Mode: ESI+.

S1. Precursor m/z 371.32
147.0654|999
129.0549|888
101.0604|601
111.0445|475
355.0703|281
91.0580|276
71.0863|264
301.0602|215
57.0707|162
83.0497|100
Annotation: Formula: undetermined. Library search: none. RT 3 s.

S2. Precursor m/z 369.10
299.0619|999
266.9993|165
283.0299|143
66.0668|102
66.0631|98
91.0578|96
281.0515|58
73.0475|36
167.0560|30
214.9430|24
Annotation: Reads as siloxane background ion. Confidence 0.95. RT 4 s.

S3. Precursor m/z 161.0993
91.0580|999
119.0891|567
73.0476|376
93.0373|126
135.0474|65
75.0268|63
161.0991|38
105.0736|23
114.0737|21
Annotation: Formula: undetermined. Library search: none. RT 5 s.

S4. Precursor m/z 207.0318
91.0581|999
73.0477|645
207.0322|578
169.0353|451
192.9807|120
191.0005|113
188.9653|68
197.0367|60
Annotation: Reads as metal adduct ion. Confidence 0.89. RT 4 s.

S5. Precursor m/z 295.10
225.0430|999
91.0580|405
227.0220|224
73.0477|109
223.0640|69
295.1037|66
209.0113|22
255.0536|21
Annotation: Reads as siloxane background ion. Confidence 0.95. RT 5 s.

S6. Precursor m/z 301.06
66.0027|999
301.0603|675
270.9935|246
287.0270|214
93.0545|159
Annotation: Reads as inorganic or metal-containing ion. A better scan would help confirm this. Confidence 0.78. RT 5 s.

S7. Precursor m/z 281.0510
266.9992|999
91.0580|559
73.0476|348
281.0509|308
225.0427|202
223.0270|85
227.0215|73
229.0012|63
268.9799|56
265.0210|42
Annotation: Reads as siloxane background ion. Confidence 0.95. RT 1 s.

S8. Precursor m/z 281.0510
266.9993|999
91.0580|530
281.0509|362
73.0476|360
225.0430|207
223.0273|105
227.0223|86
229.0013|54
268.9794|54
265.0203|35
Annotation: Reads as siloxane background ion. Confidence 0.95. RT 5 s.

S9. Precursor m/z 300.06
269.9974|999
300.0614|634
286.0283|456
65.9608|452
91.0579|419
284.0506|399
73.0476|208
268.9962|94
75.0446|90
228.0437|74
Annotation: Formula: undetermined. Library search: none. RT 4 s.

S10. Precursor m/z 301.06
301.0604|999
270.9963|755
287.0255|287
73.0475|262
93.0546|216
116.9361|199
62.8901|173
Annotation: Reads as inorganic or metal-containing ion. A better scan would help confirm this. Confidence 0.78. RT 2 s.

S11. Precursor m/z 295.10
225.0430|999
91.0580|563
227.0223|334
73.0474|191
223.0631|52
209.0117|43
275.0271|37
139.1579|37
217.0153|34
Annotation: Reads as siloxane background ion. Confidence 0.95. RT 3 s.

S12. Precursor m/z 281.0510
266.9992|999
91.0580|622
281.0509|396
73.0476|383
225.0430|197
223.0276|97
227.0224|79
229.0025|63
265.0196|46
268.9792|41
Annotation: Reads as siloxane background ion. Confidence 0.95. RT 3 s.

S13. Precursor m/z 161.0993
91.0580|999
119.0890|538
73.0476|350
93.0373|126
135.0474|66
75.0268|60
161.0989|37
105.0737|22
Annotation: Formula: undetermined. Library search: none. RT 3 s.

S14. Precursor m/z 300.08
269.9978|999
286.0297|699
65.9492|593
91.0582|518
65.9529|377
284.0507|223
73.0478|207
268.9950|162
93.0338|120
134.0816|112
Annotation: Formula: undetermined. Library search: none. RT 1 s.

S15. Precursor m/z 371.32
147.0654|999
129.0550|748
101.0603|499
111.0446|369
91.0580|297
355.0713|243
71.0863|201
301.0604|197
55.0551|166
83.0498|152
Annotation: Formula: undetermined. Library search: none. RT 6 s.

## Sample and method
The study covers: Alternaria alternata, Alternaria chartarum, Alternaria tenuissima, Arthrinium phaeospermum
MS platform: Q Exactive Plus
Preparation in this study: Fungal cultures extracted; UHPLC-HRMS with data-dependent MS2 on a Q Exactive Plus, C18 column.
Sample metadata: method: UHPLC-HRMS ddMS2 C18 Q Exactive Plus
Data set: environmental fungi dataset 01
